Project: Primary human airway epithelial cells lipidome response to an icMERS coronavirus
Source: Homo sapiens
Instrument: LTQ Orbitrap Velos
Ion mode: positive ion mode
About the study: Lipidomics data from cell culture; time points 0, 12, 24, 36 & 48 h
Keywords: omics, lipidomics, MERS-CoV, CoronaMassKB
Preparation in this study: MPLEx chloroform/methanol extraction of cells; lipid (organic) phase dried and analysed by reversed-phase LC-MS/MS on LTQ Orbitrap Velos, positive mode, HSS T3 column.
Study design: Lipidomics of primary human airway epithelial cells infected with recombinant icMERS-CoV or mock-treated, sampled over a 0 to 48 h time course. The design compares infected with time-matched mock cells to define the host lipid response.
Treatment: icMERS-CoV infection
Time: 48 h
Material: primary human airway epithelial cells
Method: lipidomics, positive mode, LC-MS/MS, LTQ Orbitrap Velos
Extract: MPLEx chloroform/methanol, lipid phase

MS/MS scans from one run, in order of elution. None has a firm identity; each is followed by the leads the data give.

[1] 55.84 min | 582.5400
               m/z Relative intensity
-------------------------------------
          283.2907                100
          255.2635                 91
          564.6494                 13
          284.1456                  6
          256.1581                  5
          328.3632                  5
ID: Ion formula probably C36H72NO4+. A better scan would help confirm this. Much of the strong signal is not assigned to this ion.

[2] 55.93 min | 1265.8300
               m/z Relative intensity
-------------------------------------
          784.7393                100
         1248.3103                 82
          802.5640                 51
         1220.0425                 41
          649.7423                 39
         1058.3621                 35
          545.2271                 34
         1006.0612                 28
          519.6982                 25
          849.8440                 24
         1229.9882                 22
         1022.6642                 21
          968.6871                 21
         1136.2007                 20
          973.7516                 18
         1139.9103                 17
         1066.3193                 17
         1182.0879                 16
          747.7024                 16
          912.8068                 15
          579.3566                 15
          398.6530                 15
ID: Ion formula probably C65H119N2O21+. What was isolated is the M+2 isotope of that ion.

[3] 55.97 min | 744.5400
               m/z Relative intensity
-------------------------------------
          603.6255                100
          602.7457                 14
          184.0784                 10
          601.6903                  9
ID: Ion formula probably C41H78NO8S+. Much of the strong signal is not assigned to this ion.

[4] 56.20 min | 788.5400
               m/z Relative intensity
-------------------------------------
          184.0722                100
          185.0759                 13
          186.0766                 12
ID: Probably PS 36:2, C42H78NO10P, as [M+H]+.
Fragment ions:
  184.0722: C5H15NO4P+

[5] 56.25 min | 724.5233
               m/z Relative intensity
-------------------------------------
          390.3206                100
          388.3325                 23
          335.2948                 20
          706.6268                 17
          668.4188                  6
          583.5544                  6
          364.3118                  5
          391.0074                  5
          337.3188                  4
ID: Composition C41H75NO7P+; not identified further. A better scan would help confirm this.

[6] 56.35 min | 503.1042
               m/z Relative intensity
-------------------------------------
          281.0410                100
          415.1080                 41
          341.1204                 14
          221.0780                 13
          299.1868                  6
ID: Likely siloxane background ion. A better scan would help confirm this.

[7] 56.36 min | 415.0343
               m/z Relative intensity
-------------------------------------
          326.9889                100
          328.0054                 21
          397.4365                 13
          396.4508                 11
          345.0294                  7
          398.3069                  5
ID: Likely inorganic or metal-containing ion. A better scan would help confirm this.

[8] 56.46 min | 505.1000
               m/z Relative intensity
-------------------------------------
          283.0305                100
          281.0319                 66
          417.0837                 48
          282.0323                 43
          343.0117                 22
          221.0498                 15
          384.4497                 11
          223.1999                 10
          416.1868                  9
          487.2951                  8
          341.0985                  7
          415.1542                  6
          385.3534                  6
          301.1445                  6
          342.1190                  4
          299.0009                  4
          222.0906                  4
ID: Likely siloxane background ion. A better scan would help confirm this.

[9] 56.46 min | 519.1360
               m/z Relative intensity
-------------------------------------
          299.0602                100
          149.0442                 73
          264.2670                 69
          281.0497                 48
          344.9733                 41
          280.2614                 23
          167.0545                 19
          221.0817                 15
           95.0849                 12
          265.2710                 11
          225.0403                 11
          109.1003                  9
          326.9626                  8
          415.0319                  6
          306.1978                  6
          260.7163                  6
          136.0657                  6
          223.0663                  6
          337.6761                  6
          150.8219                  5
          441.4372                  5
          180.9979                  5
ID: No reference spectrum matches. No formula scored well. By mass alone: 109.1003 C8H13+, 95.0849 C7H11+.

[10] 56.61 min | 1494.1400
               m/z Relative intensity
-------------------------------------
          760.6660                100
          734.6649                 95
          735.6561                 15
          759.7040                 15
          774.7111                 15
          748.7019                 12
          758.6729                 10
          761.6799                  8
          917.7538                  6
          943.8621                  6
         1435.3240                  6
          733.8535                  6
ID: Ion formula probably C80H164N2NaO16P2+. This ion alone may not settle the call. Much of the strong signal is not assigned to this ion.

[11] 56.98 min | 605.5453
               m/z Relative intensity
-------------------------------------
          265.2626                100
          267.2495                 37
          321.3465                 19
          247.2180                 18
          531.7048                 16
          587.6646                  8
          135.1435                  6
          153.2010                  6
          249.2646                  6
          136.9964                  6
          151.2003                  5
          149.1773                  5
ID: Composition C39H73O4+; not identified further. A better scan would help confirm this.

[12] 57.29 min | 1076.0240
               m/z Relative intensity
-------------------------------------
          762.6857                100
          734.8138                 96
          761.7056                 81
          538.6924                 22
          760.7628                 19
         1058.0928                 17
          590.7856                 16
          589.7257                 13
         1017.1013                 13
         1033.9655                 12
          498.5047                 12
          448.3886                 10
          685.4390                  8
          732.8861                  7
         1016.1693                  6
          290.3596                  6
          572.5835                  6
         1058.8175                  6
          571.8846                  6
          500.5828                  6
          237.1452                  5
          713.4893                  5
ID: Ion formula probably C68H135N2O6+. This ion alone may not settle the call.

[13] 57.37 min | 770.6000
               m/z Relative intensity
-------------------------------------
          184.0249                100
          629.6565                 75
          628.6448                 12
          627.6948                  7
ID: Ion formula probably C44H85NO7P+.

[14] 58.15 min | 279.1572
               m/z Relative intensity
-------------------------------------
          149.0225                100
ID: [M+H]+ of C16H22O4; a weak lead is Dibutyl phthalate, CCCCOC(=O)c1ccccc1C(=O)OCCCC or something close to it.
Possible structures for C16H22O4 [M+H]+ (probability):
  Dibutyl phthalate, CCCCOC(=O)c1ccccc1C(=O)OCCCC 0.52
  Octyl hydrogen phthalate, CCCCCCCCOC(=O)c1ccccc1C(=O)O 0.05
  Diisobutyl phthalate, CC(C)COC(=O)c1ccccc1C(=O)OCC(C)C 0.05
  not listed 0.38
Fragment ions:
  149.0225: C8H5O3+

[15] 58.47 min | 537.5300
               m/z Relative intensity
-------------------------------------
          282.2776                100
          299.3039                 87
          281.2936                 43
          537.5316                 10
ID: [M+H]+ of C34H68N2O2; probably N-[2-(hexadecanoylamino)ethyl]hexadecanamide, CCCCCCCCCCCCCCCC(=O)NCCNC(=O)CCCCCCCCCCCCCCC or a near isomer. Class: Fatty Acyls.
Possible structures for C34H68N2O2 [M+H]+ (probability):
  N-[2-(hexadecanoylamino)ethyl]hexadecanamide, CCCCCCCCCCCCCCCC(=O)NCCNC(=O)CCCCCCCCCCCCCCC 0.72
  2-hexyl-N-[2-(2-hexyldecanoylamino)ethyl]decanamide, CCCCCCCCC(CCCCCC)C(=O)NCCNC(=O)C(CCCCCC)CCCCCCCC 0.04
  not listed 0.24
Fragment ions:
  281.2936: C18H37N2+
  282.2776: C18H36NO+
  299.3039: C18H39N2O+
  537.5316: C34H69N2O2+ (precursor)

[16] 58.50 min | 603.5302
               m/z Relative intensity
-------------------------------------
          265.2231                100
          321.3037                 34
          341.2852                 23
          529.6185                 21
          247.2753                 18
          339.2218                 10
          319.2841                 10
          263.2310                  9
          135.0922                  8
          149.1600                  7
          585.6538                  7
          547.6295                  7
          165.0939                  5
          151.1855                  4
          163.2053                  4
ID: Ion formula probably C39H71O4+.

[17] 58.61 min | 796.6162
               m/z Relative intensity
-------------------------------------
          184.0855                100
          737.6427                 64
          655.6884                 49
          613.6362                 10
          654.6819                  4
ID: A weak lead: PC 38:2, C46H88NO8P, [M+H-H2O]+.

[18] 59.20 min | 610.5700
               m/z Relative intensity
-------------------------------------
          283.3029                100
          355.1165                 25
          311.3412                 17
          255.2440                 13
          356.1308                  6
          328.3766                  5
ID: Ion formula probably C38H76NO4+. A better scan would help confirm this. Much of the strong signal is not assigned to this ion.

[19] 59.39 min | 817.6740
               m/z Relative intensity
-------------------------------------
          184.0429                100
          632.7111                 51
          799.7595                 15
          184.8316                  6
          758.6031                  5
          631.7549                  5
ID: Ion formula probably C46H94N2O7P+. A better scan would help confirm this.
Fragment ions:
  758.6031: C43H85NO7P+ (loss of C3H9N)

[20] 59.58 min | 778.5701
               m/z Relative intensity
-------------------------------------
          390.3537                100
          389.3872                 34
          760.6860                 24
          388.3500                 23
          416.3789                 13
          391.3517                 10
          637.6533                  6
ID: Composition C45H81NO7P+; not identified further. A better scan would help confirm this.
Fragment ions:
  390.3537: C22H48NO4+

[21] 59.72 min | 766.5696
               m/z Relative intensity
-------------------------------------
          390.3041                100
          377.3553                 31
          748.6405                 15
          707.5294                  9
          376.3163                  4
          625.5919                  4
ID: Ion formula probably C44H81NO7P+.
Fragment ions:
  707.5294: C42H76O6P+ (loss of C2H5NO)

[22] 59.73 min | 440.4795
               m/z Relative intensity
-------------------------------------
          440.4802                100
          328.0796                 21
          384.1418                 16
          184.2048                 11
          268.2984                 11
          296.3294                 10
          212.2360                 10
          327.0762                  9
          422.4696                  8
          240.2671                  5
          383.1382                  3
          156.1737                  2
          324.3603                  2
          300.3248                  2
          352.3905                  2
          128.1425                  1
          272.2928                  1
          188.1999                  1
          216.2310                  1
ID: Ion formula probably C29H62NO+.
Fragment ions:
  128.1425: C8H18N+
  156.1737: C10H22N+
  184.2048: C12H26N+
  188.1999: C11H26NO+
  212.2360: C14H30N+
  216.2310: C13H30NO+
  240.2671: C16H34N+
  268.2984: C18H38N+
  272.2928: C17H38NO+
  296.3294: C20H42N+
  300.3248: C19H42NO+
  324.3603: C22H46N+
  352.3905: C24H50N+ (loss of C5H12O)
  422.4696: C29H60N+ (loss of H2O)
  440.4802: C29H62NO+ (precursor)
